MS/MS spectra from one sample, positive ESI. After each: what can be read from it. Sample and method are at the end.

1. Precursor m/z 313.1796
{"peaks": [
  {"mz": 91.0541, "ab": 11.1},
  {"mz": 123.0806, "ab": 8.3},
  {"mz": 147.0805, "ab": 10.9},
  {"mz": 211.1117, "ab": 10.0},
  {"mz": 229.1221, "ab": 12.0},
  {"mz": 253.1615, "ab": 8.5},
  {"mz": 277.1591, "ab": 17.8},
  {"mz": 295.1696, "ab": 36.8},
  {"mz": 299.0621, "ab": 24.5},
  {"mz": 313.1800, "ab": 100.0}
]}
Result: Mass differences fit H2O to 295.1696, 2 H2O to 277.1591. By mass alone: 123.0806 C8H11O+, 91.0541 C7H7+. Commonly read as 91.0541 (benzyl or tropylium), though other structures fit. RT = 8.8 min Energy setting: 32.

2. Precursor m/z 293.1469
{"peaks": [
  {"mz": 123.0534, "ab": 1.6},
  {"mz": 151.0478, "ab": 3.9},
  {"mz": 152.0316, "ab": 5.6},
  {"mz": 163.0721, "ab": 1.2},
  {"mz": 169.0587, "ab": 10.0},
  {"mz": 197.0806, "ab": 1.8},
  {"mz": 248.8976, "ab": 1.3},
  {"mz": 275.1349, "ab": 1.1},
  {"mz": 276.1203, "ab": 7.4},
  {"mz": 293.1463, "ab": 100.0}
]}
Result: A weak lead: FA 8:1 amide of glutamine, C13H22N2O4, [M+Na]+. (p = 0.55). RT = 8.9 min Energy setting: 32.
Peaks:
123.0534 = C4H8N2NaO+
151.0478 = C5H8N2NaO2+
152.0316 = C5H7NNaO3+
169.0587 = C5H10N2NaO3+
197.0806 = C10H13O4+
276.1203 = C13H19NNaO4+
293.1463 = C13H22N2NaO4+ (precursor)

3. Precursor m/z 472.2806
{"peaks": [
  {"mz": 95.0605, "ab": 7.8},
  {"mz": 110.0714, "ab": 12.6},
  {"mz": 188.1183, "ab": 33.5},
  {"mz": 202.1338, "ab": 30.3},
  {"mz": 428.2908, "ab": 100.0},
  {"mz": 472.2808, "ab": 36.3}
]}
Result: Ion formula probably C26H38N3O5+. (p = 0.66). RT = 8.8 min Energy setting: 32.
Peaks:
95.0605 = C5H7N2+
110.0714 = C5H8N3+
188.1183 = C11H14N3+
202.1338 = C12H16N3+
428.2908 = C25H38N3O3+
472.2808 = C26H38N3O5+ (precursor)

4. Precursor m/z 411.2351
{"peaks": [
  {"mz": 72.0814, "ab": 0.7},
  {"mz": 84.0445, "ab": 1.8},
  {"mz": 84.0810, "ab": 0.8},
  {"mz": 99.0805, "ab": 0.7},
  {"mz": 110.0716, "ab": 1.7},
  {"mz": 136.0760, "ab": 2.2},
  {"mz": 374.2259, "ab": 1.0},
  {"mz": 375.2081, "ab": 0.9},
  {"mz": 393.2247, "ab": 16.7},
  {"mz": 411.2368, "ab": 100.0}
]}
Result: Ion formula probably C20H36NaO7+. This scan alone may not settle the call. (p = 0.72). RT = 8.7 min Energy setting: 32.
Peaks:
99.0805 = C6H11O+
393.2247 = C20H34NaO6+
411.2368 = C20H36NaO7+ (precursor)

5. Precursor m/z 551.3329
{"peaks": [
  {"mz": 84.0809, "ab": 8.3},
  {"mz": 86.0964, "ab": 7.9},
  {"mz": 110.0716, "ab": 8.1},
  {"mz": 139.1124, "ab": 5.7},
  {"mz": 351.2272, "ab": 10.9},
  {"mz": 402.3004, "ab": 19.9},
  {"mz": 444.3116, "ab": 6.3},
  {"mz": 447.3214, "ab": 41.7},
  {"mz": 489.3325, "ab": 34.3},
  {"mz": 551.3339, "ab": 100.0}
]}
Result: By mass alone: 139.1124 C9H15O+, 110.0716 C5H8N3+, 86.0964 C5H12N+, 84.0809 C5H10N+. Commonly read as 110.0716 (histidine immonium), 86.0964 (leucine or isoleucine immonium), 84.0809 (lysine or pipecolate immonium), though other structures fit. RT = 8.8 min Energy setting: 32.

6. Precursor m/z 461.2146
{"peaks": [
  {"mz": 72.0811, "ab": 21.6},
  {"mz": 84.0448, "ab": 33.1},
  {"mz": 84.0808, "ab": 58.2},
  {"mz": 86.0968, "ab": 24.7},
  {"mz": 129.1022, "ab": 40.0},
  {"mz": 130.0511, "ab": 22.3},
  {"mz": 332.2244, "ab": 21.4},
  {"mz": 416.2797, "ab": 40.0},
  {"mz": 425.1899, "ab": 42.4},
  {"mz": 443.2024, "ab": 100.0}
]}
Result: By mass alone: 129.1022 C6H13N2O+, 86.0968 C5H12N+, 84.0808 C5H10N+, 84.0448 C4H6NO+, 72.0811 C4H10N+. Commonly read as 86.0968 (leucine or isoleucine immonium), 84.0808 (lysine or pipecolate immonium), 84.0448 (glutamate or glutamine fragment), though other structures fit. RT = 8.9 min Energy setting: 32.

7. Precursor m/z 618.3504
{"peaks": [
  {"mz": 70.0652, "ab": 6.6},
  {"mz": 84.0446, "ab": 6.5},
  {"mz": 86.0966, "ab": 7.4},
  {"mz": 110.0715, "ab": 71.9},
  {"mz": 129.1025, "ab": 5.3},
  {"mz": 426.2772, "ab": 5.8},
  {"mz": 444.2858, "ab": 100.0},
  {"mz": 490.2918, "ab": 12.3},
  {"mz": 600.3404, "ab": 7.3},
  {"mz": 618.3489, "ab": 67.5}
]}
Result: Ion formula probably C31H48N5O8+. (p = 0.51). RT = 8.8 min Energy setting: 32.
Peaks:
70.0652 = C4H8N+
84.0446 = C4H6NO+
86.0966 = C5H12N+
110.0715 = C5H8N3+
129.1025 = C6H13N2O+
444.2858 = C25H38N3O4+
490.2918 = C26H40N3O6+
600.3404 = C31H46N5O7+
618.3489 = C31H48N5O8+ (precursor)

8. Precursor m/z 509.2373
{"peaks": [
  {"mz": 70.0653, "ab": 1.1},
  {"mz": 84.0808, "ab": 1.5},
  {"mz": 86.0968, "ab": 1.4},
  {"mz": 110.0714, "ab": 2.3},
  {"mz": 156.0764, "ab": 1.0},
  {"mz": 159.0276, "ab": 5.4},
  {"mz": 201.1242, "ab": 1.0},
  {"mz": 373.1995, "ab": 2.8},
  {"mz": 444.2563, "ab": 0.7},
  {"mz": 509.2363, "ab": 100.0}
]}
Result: C25H34N4NaO6+; most likely C25H34N4O6 as [M+Na]+. No structure assigned. This ion alone may not settle the call. (p = 0.75). RT = 8.8 min Energy setting: 32.
Peaks:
70.0653 = C4H8N+
84.0808 = C5H10N+
86.0968 = C5H12N+
110.0714 = C5H8N3+
156.0764 = C6H10N3O2+
159.0276 = C5H4N4NaO+
509.2363 = C25H34N4NaO6+ (precursor)

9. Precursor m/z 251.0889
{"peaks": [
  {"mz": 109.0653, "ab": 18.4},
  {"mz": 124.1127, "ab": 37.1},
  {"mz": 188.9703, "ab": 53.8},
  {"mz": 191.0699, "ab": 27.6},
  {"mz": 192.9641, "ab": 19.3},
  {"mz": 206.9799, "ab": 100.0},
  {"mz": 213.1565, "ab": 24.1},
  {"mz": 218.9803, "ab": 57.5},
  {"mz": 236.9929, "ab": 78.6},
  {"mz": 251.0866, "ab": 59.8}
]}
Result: By mass alone: 109.0653 C7H9O+. RT = 8.8 min Energy setting: 32.

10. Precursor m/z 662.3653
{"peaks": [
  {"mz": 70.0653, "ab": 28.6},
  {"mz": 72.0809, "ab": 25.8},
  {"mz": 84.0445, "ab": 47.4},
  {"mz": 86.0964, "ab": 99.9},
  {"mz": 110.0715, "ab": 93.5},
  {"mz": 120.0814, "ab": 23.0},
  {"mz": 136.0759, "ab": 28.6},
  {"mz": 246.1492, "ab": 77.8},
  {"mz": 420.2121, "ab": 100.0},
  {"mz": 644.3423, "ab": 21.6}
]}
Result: By mass alone: 136.0759 C8H10NO+, 120.0814 C8H10N+, 110.0715 C5H8N3+, 86.0964 C5H12N+, 84.0445 C4H6NO+, 72.0809 C4H10N+, 70.0653 C4H8N+. Commonly read as 136.0759 (tyrosine immonium), 120.0814 (phenylalanine immonium), 110.0715 (histidine immonium), though other structures fit. Formula candidates: C34H52N3O10+ (score 0.28, explains 86%). RT = 8.9 min Energy setting: 32.

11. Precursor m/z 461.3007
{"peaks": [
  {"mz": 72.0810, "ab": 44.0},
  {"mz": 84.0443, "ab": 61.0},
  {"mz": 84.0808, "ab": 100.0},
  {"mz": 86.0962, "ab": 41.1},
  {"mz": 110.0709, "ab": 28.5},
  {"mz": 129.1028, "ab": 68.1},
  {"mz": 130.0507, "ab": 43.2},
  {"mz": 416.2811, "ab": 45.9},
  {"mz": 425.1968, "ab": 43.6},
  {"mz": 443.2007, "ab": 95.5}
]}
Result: By mass alone: 129.1028 C6H13N2O+, 110.0709 C5H8N3+, 86.0962 C5H12N+, 84.0808 C5H10N+, 84.0443 C4H6NO+, 72.0810 C4H10N+. Commonly read as 110.0709 (histidine immonium), 86.0962 (leucine or isoleucine immonium), 84.0808 (lysine or pipecolate immonium), though other structures fit. The spectrum may be mixed. RT = 8.9 min Energy setting: 32.

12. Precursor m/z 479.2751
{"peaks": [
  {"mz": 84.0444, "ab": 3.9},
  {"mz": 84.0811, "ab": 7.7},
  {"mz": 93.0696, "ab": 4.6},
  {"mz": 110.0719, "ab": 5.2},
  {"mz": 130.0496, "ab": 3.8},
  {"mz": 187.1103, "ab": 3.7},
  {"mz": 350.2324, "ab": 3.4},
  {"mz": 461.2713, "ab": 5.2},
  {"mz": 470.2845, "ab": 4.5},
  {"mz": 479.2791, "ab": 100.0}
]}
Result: Mass differences fit C5H7NO3 to 350.2324. By mass alone: 130.0496 C5H8NO3+, 93.0696 C7H9+, 84.0811 C5H10N+, 84.0444 C4H6NO+. Commonly read as 84.0811 (lysine or pipecolate immonium), 84.0444 (glutamate or glutamine fragment), though other structures fit. RT = 8.9 min Energy setting: 32.

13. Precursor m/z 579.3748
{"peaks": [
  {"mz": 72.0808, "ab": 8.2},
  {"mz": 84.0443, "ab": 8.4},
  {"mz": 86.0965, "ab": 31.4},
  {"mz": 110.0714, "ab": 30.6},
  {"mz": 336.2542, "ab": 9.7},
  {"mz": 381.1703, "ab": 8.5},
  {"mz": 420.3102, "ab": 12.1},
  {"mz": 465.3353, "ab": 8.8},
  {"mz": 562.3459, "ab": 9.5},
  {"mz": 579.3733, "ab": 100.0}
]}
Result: Formula candidates: C30H51N4O7+ (score 0.60, explains 77%). Assuming C30H51N4O7+: peaks explained: 336.2542 C20H34NO3+, 110.0714 C5H8N3+, 86.0965 C5H12N+, 84.0443 C4H6NO+, 72.0808 C4H10N+. RT = 8.8 min Energy setting: 32.

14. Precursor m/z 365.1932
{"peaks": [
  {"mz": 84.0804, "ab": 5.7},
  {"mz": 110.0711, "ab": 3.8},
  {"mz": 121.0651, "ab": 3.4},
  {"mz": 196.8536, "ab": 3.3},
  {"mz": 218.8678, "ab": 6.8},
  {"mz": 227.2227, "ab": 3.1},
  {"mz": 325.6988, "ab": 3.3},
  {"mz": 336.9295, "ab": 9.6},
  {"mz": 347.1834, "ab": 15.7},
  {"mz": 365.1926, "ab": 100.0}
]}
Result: Mass differences fit H2O to 347.1834. By mass alone: 121.0651 C8H9O+, 110.0711 C5H8N3+, 84.0804 C5H10N+. Commonly read as 110.0711 (histidine immonium), 84.0804 (lysine or pipecolate immonium), though other structures fit. RT = 8.8 min Energy setting: 32.

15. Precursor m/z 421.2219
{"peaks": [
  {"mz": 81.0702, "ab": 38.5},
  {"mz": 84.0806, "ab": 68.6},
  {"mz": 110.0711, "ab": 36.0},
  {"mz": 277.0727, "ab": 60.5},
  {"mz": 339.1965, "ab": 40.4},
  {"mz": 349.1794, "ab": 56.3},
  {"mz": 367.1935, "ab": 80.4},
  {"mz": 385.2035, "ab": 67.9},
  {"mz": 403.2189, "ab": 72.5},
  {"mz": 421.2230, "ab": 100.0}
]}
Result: By mass alone: 110.0711 C5H8N3+, 84.0806 C5H10N+, 81.0702 C6H9+. Commonly read as 110.0711 (histidine immonium), 84.0806 (lysine or pipecolate immonium), though other structures fit. RT = 8.9 min Energy setting: 32.

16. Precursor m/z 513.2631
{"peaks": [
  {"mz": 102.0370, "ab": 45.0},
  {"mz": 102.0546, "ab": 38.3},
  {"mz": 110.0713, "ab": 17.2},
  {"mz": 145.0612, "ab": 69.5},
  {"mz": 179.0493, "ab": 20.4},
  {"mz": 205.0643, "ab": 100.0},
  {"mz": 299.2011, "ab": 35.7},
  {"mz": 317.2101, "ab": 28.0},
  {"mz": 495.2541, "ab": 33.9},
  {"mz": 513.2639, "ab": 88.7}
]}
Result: Ion formula probably C25H41N2O7S+. (p = 0.63). RT = 8.8 min Energy setting: 32.
Peaks:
102.0370 = C4H8NS+
102.0546 = C4H8NO2+
145.0612 = C5H9N2O3+
299.2011 = C20H27O2+
495.2541 = C25H39N2O6S+
513.2639 = C25H41N2O7S+ (precursor)

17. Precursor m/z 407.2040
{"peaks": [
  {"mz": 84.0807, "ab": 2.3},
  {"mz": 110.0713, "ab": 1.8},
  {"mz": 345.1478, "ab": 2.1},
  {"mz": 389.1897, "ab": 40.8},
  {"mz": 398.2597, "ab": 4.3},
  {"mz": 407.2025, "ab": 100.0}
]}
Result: Ion formula probably C20H32NaO7+. This ion alone may not settle the call. RT = 8.8 min Energy setting: 32.

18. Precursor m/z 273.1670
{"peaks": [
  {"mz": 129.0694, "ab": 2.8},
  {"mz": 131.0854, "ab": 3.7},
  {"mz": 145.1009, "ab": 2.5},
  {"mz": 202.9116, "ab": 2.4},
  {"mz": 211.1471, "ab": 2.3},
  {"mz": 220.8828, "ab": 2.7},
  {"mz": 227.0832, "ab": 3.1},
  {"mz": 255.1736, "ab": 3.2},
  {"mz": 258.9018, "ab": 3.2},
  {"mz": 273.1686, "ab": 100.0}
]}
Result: Ion formula probably C18H23O2+. What was isolated is the M+2 isotope of that ion. (p = 0.63). RT = 8.9 min Energy setting: 32.

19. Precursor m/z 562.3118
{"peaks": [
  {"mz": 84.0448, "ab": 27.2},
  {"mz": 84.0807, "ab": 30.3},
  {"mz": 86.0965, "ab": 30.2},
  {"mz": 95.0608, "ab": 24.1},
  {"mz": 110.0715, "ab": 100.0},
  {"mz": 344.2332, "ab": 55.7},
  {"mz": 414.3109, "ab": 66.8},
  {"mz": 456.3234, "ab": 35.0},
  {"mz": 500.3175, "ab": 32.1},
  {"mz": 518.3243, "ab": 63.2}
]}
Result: Formula candidates: C29H44N3O8+ (score 0.54, explains 82%). The first would be C29H43N3O8 as [M+H]+. Assuming C29H44N3O8+: assigned ions: 518.3243 C28H44N3O6+, 456.3234 C27H42N3O3+, 414.3109 C25H40N3O2+, 344.2332 C20H30N3O2+, 110.0715 C5H8N3+, 95.0608 C5H7N2+, 86.0965 C5H12N+, 84.0807 C5H10N+, 84.0448 C4H6NO+. RT = 8.8 min Energy setting: 32.

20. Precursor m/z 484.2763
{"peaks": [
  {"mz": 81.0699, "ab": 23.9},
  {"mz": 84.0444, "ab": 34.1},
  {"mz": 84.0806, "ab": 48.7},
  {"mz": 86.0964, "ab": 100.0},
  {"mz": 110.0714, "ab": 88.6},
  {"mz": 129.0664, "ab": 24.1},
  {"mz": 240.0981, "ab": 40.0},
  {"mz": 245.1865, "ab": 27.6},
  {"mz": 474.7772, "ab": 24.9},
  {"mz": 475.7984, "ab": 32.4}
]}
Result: Ion formula probably C22H38N5O7+. (p = 0.59). RT = 8.9 min Energy setting: 32.
Peaks:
81.0699 = C6H9+
84.0444 = C4H6NO+
84.0806 = C5H10N+
86.0964 = C5H12N+
110.0714 = C5H8N3+
129.0664 = C5H9N2O2+
240.0981 = C10H14N3O4+
245.1865 = C12H25N2O3+

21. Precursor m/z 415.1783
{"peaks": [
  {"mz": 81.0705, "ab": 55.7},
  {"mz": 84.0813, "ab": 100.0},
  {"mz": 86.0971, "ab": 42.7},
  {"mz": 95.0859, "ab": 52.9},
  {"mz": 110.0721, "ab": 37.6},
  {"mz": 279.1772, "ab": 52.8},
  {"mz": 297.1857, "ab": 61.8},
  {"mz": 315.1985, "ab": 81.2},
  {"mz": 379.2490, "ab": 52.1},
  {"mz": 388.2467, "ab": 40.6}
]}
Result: By mass alone: 95.0859 C7H11+, 86.0971 C5H12N+, 84.0813 C5H10N+, 81.0705 C6H9+. Commonly read as 86.0971 (leucine or isoleucine immonium), 84.0813 (lysine or pipecolate immonium), though other structures fit. RT = 8.8 min Energy setting: 32.

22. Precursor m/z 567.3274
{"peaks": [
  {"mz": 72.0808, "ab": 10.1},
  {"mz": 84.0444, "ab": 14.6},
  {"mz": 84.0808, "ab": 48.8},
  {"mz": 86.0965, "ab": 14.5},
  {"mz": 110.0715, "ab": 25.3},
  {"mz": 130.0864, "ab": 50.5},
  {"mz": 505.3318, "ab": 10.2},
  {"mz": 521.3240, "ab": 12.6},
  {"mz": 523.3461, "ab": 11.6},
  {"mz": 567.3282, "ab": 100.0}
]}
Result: By mass alone: 130.0864 C6H12NO2+, 110.0715 C5H8N3+, 86.0965 C5H12N+, 84.0808 C5H10N+, 84.0444 C4H6NO+, 72.0808 C4H10N+. Commonly read as 110.0715 (histidine immonium), 86.0965 (leucine or isoleucine immonium), 84.0808 (lysine or pipecolate immonium), though other structures fit. RT = 8.9 min Energy setting: 32.

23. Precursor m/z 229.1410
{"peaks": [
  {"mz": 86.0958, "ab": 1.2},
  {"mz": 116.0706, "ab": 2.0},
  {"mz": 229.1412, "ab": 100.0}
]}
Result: Likely inorganic or metal-containing ion. This scan alone may not settle the call. (p = 0.78). RT = 8.8 min Energy setting: 32.

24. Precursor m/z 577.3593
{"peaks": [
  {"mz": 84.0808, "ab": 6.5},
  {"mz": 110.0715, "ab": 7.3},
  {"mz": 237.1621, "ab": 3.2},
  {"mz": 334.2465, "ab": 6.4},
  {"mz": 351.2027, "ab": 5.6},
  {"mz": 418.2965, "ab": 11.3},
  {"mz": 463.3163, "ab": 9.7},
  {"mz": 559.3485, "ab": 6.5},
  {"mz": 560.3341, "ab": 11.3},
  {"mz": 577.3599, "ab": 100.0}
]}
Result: Ion formula probably C30H49N4O7+. (p = 0.63). RT = 8.7 min Energy setting: 32.
Peaks:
84.0808 = C5H10N+
110.0715 = C5H8N3+
351.2027 = C17H27N4O4+
418.2965 = C25H40NO4+
463.3163 = C26H43N2O5+
559.3485 = C30H47N4O6+
560.3341 = C30H46N3O7+
577.3599 = C30H49N4O7+ (precursor)

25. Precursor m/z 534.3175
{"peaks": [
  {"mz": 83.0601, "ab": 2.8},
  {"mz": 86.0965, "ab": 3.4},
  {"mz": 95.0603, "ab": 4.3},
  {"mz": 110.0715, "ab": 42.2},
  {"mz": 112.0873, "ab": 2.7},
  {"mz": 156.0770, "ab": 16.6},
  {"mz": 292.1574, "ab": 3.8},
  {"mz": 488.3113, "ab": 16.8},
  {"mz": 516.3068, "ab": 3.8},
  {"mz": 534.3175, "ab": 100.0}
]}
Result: Mass differences fit CH2O2 to 488.3113. Formula candidates: C28H44N3O7+ (score 0.87, explains 94%). The first would be C28H43N3O7 as [M+H]+. Assuming C28H44N3O7+: main product ions: 516.3068 C28H42N3O6+, 488.3113 C27H42N3O5+, 156.0770 C6H10N3O2+, 112.0873 C5H10N3+, 110.0715 C5H8N3+, 95.0603 C5H7N2+, 86.0965 C5H12N+, 83.0601 C4H7N2+. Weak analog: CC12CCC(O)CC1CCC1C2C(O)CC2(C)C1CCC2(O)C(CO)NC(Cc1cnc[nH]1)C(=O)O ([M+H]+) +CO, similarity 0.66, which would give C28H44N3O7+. RT = 8.7 min Energy setting: 32.

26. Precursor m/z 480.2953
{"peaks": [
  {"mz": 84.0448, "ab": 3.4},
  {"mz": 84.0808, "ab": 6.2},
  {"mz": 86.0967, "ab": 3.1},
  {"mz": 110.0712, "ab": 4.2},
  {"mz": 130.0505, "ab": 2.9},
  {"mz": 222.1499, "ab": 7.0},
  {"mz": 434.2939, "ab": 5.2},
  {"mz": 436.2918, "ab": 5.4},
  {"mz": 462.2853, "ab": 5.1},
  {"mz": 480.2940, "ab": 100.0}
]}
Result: Ion formula probably C26H42NO7+. (p = 0.58). RT = 8.8 min Energy setting: 32.
Chance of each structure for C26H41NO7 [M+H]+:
15% C=CC1(C)CC(=O)C2(O)C(C)(O1)C(OC(=O)CN1CCCC1)C(O)C1C(C)(C)CCC(O)C12C
8% C=CC1(C)CC(=O)C2(O)C(C)(O1)C(O)C(OC(=O)CN1CCCC1)C1C(C)(C)CCC(O)C12C
77% none of these
Peaks:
84.0448 = C4H6NO+
84.0808 = C5H10N+
86.0967 = C5H12N+
130.0505 = C5H8NO3+
222.1499 = C13H20NO2+
462.2853 = C26H40NO6+
480.2940 = C26H42NO7+ (precursor)

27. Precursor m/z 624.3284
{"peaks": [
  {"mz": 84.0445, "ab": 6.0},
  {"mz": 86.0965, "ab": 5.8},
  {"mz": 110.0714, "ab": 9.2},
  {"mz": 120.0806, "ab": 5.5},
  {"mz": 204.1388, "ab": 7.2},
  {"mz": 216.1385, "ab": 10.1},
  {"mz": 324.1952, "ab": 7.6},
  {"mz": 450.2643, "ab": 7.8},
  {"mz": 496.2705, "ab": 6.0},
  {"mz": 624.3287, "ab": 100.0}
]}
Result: Formula candidates: C34H46N3O8+ (score 0.67, explains 97%). Assuming C34H46N3O8+: assigned ions: 496.2705 C29H38NO6+, 450.2643 C28H36NO4+, 324.1952 C21H26NO2+, 216.1385 C14H18NO+, 204.1388 C13H18NO+, 120.0806 C8H10N+, 110.0714 C5H8N3+, 86.0965 C5H12N+, 84.0445 C4H6NO+. RT = 8.7 min Energy setting: 32.

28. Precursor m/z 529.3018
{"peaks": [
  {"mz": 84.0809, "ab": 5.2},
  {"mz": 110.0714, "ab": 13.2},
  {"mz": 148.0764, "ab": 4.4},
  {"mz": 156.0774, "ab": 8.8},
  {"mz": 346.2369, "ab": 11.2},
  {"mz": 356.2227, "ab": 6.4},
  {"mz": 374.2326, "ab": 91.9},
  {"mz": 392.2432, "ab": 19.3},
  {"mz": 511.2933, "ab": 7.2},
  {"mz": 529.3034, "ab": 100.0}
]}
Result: Ion formula probably C28H41N4O6+. This ion alone may not settle the call. (p = 0.73). RT = 8.8 min Energy setting: 32.
Peaks:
84.0809 = C5H10N+
110.0714 = C5H8N3+
148.0764 = C9H10NO+
156.0774 = C6H10N3O2+
356.2227 = C22H30NO3+
374.2326 = C22H32NO4+
392.2432 = C22H34NO5+
511.2933 = C28H39N4O5+
529.3034 = C28H41N4O6+ (precursor)

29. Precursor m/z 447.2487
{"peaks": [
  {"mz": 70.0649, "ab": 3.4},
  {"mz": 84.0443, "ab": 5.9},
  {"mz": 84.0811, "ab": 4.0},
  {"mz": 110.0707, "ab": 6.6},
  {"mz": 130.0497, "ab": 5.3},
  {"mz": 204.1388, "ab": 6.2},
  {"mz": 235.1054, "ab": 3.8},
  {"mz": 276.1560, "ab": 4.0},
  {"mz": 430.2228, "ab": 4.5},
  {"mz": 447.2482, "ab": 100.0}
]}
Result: Ion formula probably C24H35N2O6+. This scan alone may not settle the call. (p = 0.75). RT = 8.7 min Energy setting: 32.
Peaks:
70.0649 = C4H8N+
84.0443 = C4H6NO+
84.0811 = C5H10N+
130.0497 = C5H8NO3+
204.1388 = C13H18NO+
430.2228 = C24H32NO6+
447.2482 = C24H35N2O6+ (precursor)

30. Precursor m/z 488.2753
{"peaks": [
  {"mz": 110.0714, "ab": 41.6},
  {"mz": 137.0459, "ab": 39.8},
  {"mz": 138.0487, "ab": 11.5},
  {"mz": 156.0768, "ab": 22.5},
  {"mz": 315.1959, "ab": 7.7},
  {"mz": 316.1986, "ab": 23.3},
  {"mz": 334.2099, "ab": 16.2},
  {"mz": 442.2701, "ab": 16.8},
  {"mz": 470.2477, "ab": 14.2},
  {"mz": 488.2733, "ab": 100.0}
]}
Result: Ion formula probably C26H38N3O6+. This ion alone may not settle the call. (p = 0.61) The spectrum may be mixed. RT = 8.8 min Energy setting: 32.
Peaks:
110.0714 = C5H8N3+
156.0768 = C6H10N3O2+
315.1959 = C20H27O3+
442.2701 = C25H36N3O4+
488.2733 = C26H38N3O6+ (precursor)

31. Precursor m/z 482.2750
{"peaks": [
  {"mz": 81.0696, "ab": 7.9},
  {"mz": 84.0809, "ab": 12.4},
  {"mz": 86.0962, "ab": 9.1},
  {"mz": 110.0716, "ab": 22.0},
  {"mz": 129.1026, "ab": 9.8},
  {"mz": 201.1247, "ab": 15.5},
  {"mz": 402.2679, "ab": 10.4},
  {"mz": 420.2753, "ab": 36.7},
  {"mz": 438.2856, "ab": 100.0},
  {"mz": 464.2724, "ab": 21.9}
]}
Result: Mass differences fit CO2 to 438.2856. By mass alone: 129.1026 C6H13N2O+, 110.0716 C5H8N3+, 86.0962 C5H12N+, 84.0809 C5H10N+, 81.0696 C6H9+. Commonly read as 110.0716 (histidine immonium), though other structures fit. RT = 8.7 min Energy setting: 32.

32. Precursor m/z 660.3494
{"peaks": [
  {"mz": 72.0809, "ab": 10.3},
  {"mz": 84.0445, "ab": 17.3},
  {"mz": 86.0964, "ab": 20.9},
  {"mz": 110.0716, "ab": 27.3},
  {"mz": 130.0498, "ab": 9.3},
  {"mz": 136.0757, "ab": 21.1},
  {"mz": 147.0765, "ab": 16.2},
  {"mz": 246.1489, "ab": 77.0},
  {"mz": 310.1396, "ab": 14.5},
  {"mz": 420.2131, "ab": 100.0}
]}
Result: By mass alone: 147.0765 C5H11N2O3+, 136.0757 C8H10NO+, 130.0498 C5H8NO3+, 110.0716 C5H8N3+, 86.0964 C5H12N+, 84.0445 C4H6NO+, 72.0809 C4H10N+. Commonly read as 136.0757 (tyrosine immonium), 110.0716 (histidine immonium), 86.0964 (leucine or isoleucine immonium), though other structures fit. Formula candidates: C34H50N3O10+ (score 0.28, explains 100%). RT = 8.8 min Energy setting: 32.

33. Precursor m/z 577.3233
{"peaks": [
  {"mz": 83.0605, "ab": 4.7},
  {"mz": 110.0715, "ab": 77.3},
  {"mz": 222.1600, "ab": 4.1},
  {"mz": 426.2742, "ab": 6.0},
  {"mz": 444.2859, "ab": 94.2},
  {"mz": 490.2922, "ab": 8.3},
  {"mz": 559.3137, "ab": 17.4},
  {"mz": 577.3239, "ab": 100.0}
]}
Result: Mass differences fit H2O to 559.3137. Formula candidates: C29H45N4O8+ (score 0.84, explains 97%). The first would be C29H44N4O8 as [M+H]+. Assuming C29H45N4O8+: main product ions: 559.3137 C29H43N4O7+, 490.2922 C26H40N3O6+, 444.2859 C25H38N3O4+, 426.2742 C25H36N3O3+, 222.1600 C12H20N3O+, 110.0715 C5H8N3+, 83.0605 C4H7N2+. RT = 8.9 min Energy setting: 32.

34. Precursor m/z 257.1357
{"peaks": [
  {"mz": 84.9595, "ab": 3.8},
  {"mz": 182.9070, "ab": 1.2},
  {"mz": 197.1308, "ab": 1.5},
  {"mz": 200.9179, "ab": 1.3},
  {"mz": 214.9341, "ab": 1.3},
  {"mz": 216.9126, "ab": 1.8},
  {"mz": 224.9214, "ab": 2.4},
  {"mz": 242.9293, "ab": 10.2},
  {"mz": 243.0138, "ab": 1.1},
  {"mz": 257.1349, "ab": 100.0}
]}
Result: Likely inorganic or metal-containing ion. (p = 0.80). RT = 8.9 min Energy setting: 32.

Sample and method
Species: Homo sapiens
Mass spectrometer: Thermo Q Exactive HF-X Orbitrap
Clinical group: low semen quality
Material: seminal plasma
Birth outcome: Not-live birth
Sample: seminal quality: LSQ
Dataset: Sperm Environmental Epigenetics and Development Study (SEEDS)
